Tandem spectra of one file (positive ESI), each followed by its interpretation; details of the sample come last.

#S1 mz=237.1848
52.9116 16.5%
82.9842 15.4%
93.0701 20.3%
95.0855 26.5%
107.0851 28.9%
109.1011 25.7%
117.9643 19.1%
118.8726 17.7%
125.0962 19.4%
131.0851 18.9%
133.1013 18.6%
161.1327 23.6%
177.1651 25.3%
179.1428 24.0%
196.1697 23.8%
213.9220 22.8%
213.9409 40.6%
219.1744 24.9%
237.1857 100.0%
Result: Composition C15H25O2+; not identified further. It comes off at 143 s.
Annotated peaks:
- 237.1857: precursor
- 219.1744: C15H23O+ (loss of H2O)
- 179.1428: C12H19O+ (loss of C3H6O)
- 161.1327: C12H17+ (loss of C3H8O2)
- 133.1013: C10H13+
- 125.0962: C8H13O+
- 109.1011: C8H13+
- 107.0851: C8H11+
- 95.0855: C7H11+
- 93.0701: C7H9+
Structure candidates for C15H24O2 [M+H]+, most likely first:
- Capsidiol, C=C(C)C1CC=C2C(O)CC(O)C(C)C2(C)C1 0.16
- 1,5,5-trimethyl-2-(3-oxobutyl)bicyclo[5.1.0]octan-3-one, CC(=O)CCC1C(=O)CC(C)(C)CC2CC21C 0.05
- CC(=O)CCC=C(C)CC1CC(C)(C)CC1=O 0.04
- not listed 0.75

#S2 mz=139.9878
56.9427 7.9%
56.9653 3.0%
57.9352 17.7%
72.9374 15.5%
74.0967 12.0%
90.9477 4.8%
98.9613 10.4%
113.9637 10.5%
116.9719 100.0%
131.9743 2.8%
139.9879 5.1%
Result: Likely inorganic or metal-containing ion. It comes off at 136 s.

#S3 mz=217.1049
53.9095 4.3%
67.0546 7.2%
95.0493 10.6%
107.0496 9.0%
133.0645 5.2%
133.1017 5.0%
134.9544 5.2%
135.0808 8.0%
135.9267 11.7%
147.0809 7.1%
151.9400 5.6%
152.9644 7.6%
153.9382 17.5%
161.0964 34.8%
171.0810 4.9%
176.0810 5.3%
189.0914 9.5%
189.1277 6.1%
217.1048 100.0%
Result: Likely inorganic or metal-containing ion. This scan alone may not settle the call. It comes off at 145 s.

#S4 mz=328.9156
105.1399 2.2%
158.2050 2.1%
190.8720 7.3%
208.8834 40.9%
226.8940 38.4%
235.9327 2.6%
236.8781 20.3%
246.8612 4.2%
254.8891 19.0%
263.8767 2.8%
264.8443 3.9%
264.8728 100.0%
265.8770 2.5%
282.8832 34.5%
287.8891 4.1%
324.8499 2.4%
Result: Likely inorganic or metal-containing ion. It comes off at 138 s.

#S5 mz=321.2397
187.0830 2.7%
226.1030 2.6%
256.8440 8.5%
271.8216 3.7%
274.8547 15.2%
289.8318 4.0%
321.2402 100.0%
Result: Likely siloxane background ion. This scan alone may not settle the call. It comes off at 141 s.

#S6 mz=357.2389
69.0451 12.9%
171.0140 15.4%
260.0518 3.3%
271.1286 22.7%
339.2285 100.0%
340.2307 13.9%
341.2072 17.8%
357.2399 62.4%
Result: Mass differences fit H2O to 339.2285. Tentative formulas, best first: C18H33N2O5+ 0.51. Top candidate: [M+H]+ of C18H32N2O5. Assuming C18H33N2O5+: fragment formulas: 341.2072 C17H29N2O5+, 339.2285 C18H31N2O4+, 271.1286 C12H19N2O5+, 69.0451 C3H5N2+. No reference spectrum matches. It comes off at 147 s.

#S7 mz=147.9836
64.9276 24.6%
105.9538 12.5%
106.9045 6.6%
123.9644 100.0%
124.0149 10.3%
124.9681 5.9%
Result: Likely inorganic or metal-containing ion. It comes off at 138 s.

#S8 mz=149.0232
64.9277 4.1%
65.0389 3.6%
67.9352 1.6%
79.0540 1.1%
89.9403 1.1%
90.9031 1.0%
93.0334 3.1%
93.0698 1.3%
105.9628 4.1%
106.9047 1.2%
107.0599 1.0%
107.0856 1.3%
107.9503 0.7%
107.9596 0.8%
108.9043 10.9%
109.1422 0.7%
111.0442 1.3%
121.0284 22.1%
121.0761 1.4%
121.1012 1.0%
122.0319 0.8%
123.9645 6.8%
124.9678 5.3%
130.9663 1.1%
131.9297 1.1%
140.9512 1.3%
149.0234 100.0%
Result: Composition C8H5O3+; not identified further. It comes off at 142 s.

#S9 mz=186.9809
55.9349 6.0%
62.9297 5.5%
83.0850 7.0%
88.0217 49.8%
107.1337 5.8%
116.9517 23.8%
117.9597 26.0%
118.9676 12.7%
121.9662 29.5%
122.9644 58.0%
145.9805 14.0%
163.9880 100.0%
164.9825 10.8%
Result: Likely inorganic or metal-containing ion. It comes off at 141 s.

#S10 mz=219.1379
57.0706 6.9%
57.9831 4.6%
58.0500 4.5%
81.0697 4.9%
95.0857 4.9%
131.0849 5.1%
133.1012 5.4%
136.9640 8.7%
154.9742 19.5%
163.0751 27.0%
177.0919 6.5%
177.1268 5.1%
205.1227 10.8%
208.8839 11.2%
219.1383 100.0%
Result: Composition C14H19O2+; not identified further. This scan alone may not settle the call. It comes off at 142 s.
Annotated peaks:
- 219.1383: precursor
- 205.1227: C13H17O2+ (loss of CH2)
- 177.1268: C12H17O+ (loss of C2H2O)
- 177.0919: C11H13O2+ (loss of C3H6)
- 163.0751: C10H11O2+ (loss of C4H8)
- 133.1012: C10H13+ (loss of C4H6O2)
- 131.0849: C10H11+ (loss of C4H8O2)
- 95.0857: C7H11+
- 81.0697: C6H9+
- 57.0706: C4H9+

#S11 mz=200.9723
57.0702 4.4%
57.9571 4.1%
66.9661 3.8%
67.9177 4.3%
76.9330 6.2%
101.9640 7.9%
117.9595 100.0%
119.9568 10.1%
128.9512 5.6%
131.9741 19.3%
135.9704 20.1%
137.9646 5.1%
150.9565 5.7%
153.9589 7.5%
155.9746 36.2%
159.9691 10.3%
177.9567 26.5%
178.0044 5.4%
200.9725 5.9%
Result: Likely inorganic or metal-containing ion. It comes off at 136 s.

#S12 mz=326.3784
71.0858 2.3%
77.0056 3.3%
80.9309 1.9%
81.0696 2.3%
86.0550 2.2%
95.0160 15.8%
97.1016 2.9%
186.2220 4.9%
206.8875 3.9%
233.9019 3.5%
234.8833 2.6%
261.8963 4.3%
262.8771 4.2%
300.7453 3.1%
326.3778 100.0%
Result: Composition C22H48N+; not identified further. This scan alone may not settle the call. It comes off at 147 s.

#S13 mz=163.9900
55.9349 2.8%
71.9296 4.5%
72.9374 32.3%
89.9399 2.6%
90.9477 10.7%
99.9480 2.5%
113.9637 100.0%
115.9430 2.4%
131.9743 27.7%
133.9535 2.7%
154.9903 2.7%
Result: Likely inorganic or metal-containing ion. It comes off at 144 s.

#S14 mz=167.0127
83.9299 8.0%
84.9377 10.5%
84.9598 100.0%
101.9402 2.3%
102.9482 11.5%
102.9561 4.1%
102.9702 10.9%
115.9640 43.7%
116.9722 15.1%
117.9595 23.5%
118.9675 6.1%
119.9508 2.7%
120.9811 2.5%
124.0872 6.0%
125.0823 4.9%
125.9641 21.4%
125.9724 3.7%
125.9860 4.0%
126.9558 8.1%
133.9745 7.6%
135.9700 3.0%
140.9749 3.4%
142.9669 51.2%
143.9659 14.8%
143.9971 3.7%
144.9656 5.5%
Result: Likely inorganic or metal-containing ion. It comes off at 136 s.

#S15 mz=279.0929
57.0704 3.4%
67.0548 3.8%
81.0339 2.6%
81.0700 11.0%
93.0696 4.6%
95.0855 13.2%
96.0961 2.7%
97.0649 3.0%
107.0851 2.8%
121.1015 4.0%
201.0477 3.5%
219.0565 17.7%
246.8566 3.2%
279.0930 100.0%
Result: Composition C18H16OP+; not identified further. It comes off at 139 s.

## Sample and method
Acquired on: Q Exactive
Run type: blank
Data set: ABX 3D Mouse Plates 22-28
MassIVE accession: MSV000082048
